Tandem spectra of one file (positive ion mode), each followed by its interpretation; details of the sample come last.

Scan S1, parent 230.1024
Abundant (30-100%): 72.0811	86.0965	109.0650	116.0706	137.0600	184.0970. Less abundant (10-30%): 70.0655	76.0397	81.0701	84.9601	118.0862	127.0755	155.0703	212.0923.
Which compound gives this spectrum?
A weak lead: FA 8:2;O2 amide of glycine, C10H15NO5, [M+H]+. (p = 0.62). RT = 70 s.
Peak formulas, by exact mass: 212.0923 C10H14NO4+ (H2O lost); 184.0970 C9H14NO3+ (CH2O2 lost); 155.0703 C8H11O3+ (C2H5NO2 lost); 137.0600 C8H9O2+ (C2H7NO3 lost); 127.0755 C7H11O2+; 118.0862 C5H12NO2+; 116.0706 C5H10NO2+; 109.0650 C7H9O+; 86.0965 C5H12N+; 81.0701 C6H9+; 76.0397 C2H6NO2+; 72.0811 C4H10N+; 70.0655 C4H8N+

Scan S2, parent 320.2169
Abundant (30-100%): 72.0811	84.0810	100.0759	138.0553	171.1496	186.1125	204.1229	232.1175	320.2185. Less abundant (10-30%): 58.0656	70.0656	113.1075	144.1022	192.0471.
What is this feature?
C14H30N3O5+; most likely C14H29N3O5 as [M+H]+. No structure assigned. (p = 0.83). RT = 15 s.
Peak formulas, by exact mass: 320.2185 C14H30N3O5+ precursor; 232.1175 C10H18NO5+ (C4H12N2 lost); 204.1229 C9H18NO4+; 186.1125 C9H16NO3+; 171.1496 C9H19N2O+; 144.1022 C7H14NO2+; 138.0553 C7H8NO2+; 113.1075 C6H13N2+; 100.0759 C5H10NO+; 84.0810 C5H10N+; 72.0811 C4H10N+; 70.0656 C4H8N+; 58.0656 C3H8N+

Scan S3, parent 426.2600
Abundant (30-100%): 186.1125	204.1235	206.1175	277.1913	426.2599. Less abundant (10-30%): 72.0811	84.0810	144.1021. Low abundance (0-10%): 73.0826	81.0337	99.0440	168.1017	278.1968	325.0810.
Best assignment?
Candidate ion formulas, none certain: C21H36N3O6+ 0.80. If right, neutral C21H35N3O6, [M+H]+. If C21H36N3O6+: main product ions: 277.1913 C16H25N2O2+, 206.1175 C12H16NO2+, 204.1235 C9H18NO4+, 186.1125 C9H16NO3+, 168.1017 C9H14NO2+, 144.1021 C7H14NO2+, 99.0440 C5H7O2+, 84.0810 C5H10N+, 81.0337 C5H5O+, 72.0811 C4H10N+. RT = 25 s

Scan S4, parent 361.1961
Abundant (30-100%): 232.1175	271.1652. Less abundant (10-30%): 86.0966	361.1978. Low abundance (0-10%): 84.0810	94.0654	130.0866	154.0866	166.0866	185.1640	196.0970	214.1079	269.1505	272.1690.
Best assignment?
Candidate ion formulas, none certain: C16H29N2O7+ 0.25. Low-mass fragments fit 94.0654 C6H8N+, 86.0966 C5H12N+. RT = 33 s

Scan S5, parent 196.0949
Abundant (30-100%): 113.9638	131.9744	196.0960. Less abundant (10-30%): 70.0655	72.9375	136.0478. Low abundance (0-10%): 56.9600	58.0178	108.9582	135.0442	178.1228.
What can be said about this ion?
Reads as inorganic or metal-containing ion. (p = 0.80). RT = 52 s

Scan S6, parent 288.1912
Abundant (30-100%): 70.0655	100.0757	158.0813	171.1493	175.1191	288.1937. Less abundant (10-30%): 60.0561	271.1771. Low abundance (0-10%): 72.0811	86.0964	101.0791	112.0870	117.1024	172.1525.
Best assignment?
[M+H]+ of C13H25N3O4; best candidate, uncertain: N1-acetyl,N8-succinylspermidine, CC(=O)NCCCNCCCCNC(=O)CCC(=O)O. (p = 0.61). RT = 22 s.
Peak formulas, by exact mass: 288.1937 C13H26N3O4+ precursor; 171.1493 C9H19N2O+; 158.0813 C7H12NO3+; 117.1024 C5H13N2O+; 112.0870 C5H10N3+; 100.0757 C5H10NO+; 86.0964 C5H12N+; 72.0811 C4H10N+; 70.0655 C4H8N+
Candidates for C13H25N3O4 [M+H]+, with the chance of each: N1-acetyl,N8-succinylspermidine, CC(=O)NCCCNCCCCNC(=O)CCC(=O)O (0.61); not listed (0.39)

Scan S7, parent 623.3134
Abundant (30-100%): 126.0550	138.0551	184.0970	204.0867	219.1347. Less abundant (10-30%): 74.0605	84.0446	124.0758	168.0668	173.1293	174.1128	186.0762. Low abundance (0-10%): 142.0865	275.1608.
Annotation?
Low-mass fragments fit 174.1128 C8H16NO3+, 173.1293 C8H17N2O2+, 142.0865 C7H12NO2+, 138.0551 C7H8NO2+, 126.0550 C6H8NO2+, 124.0758 C7H10NO+, 84.0446 C4H6NO+, 74.0605 C3H8NO+. RT = 29 s

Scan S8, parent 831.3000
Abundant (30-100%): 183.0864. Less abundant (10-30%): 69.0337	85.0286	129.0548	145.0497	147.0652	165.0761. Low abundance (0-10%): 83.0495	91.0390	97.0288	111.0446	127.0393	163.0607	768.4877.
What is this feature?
C30H55O26+; most likely C30H54O26 as [M+H]+. No structure assigned. (p = 0.73). RT = 25 s.
Peak formulas, by exact mass: 183.0864 C6H15O6+; 165.0761 C6H13O5+; 163.0607 C6H11O5+; 147.0652 C6H11O4+; 145.0497 C6H9O4+; 129.0548 C6H9O3+; 111.0446 C6H7O2+; 91.0390 C3H7O3+; 85.0286 C4H5O2+; 69.0337 C4H5O+

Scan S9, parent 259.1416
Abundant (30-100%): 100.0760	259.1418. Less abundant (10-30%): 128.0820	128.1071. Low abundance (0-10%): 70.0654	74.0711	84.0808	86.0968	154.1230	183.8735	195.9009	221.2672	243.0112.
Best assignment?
Best ion formula, uncertain: C13H20N2NaO2+. This ion alone may not settle the call. (p = 0.75). RT = 43 s.
Peak formulas, by exact mass: 259.1418 C13H20N2NaO2+ precursor; 154.1230 C9H16NO+; 128.1071 C7H14NO+; 100.0760 C5H10NO+; 86.0968 C5H12N+; 84.0808 C5H10N+; 70.0654 C4H8N+

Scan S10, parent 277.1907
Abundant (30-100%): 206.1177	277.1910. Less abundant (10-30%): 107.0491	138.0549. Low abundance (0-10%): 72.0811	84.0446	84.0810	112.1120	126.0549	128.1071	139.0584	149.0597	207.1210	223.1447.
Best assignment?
C16H25N2O2+; most likely C16H24N2O2 as [M+H]+. No structure assigned. (p = 0.87). RT = 21 s.
Peak formulas, by exact mass: 277.1910 C16H25N2O2+ precursor; 206.1177 C12H16NO2+ (C4H9N lost); 149.0597 C9H9O2+; 138.0549 C7H8NO2+; 126.0549 C6H8NO2+; 112.1120 C7H14N+; 107.0491 C7H7O+; 84.0810 C5H10N+; 72.0811 C4H10N+
Candidates for C16H24N2O2 [M+H]+, with the chance of each: O=C(CCc1ccc(O)cc1)NCCCN1CCCC1 (in silico) (0.21); not listed (0.79)

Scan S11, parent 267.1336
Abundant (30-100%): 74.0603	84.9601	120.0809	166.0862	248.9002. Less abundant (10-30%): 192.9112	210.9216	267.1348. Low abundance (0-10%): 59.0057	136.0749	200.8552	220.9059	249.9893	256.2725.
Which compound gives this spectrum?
[M+H]+ of C13H18N2O4; probably H-Thr-Phe-OH, CC(O)C(N)C(=O)NC(Cc1ccccc1)C(=O)O or a near isomer. This scan alone may not settle the call. (p = 0.77). RT = 53 s.
Peak formulas, by exact mass: 267.1348 C13H19N2O4+ precursor; 166.0862 C9H12NO2+; 136.0749 C8H10NO+; 120.0809 C8H10N+; 74.0603 C3H8NO+
Candidates for C13H18N2O4 [M+H]+, with the chance of each: H-Thr-Phe-OH, CC(O)C(N)C(=O)NC(Cc1ccccc1)C(=O)O (0.77); not listed (0.23)

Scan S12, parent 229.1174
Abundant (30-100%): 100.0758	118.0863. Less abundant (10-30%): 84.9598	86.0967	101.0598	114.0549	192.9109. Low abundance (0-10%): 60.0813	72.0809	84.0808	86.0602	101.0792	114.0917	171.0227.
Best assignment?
Best ion formula, uncertain: C10H17N2O4+. This scan alone may not settle the call. (p = 0.73). RT = 35 s.
Peak formulas, by exact mass: 118.0863 C5H12NO2+; 114.0917 C6H12NO+; 114.0549 C5H8NO2+; 101.0598 C5H9O2+; 100.0758 C5H10NO+; 86.0967 C5H12N+; 86.0602 C4H8NO+; 84.0808 C5H10N+; 72.0809 C4H10N+; 60.0813 C3H10N+

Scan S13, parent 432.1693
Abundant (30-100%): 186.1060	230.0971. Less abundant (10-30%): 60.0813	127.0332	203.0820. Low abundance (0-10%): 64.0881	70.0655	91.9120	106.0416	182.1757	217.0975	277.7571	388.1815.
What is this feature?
Low-mass fragments fit 70.0655 C4H8N+, 60.0813 C3H10N+. RT = 35 s

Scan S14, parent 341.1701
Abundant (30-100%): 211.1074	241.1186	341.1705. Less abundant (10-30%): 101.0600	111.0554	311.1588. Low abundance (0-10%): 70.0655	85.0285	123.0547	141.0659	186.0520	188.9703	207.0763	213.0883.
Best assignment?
Best ion formula, uncertain: C16H25N2O6+. (p = 0.63). RT = 32 s.
Peak formulas, by exact mass: 341.1705 C16H25N2O6+ precursor; 241.1186 C11H17N2O4+; 211.1074 C10H15N2O3+; 207.0763 C10H11N2O3+; 186.0520 C8H10O5+•; 141.0659 C6H9N2O2+; 123.0547 C6H7N2O+; 111.0554 C5H7N2O+; 101.0600 C5H9O2+; 85.0285 C4H5O2+; 70.0655 C4H8N+

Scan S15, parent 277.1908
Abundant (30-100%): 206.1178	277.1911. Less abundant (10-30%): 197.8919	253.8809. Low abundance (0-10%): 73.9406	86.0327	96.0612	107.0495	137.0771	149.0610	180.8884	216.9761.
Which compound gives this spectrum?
Best ion formula, uncertain: C16H25N2O2+. This ion alone may not settle the call. (p = 0.85). RT = 54 s.
Peak formulas, by exact mass: 277.1911 C16H25N2O2+ precursor; 206.1178 C12H16NO2+ (C4H9N lost); 107.0495 C7H7O+

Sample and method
Species: Rattus norvegicus
Mass spectrometer: Q Exactive
Preparation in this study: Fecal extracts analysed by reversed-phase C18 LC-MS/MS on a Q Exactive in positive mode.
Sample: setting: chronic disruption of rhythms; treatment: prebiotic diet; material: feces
Dataset: ONR Primary - Rat - fecal
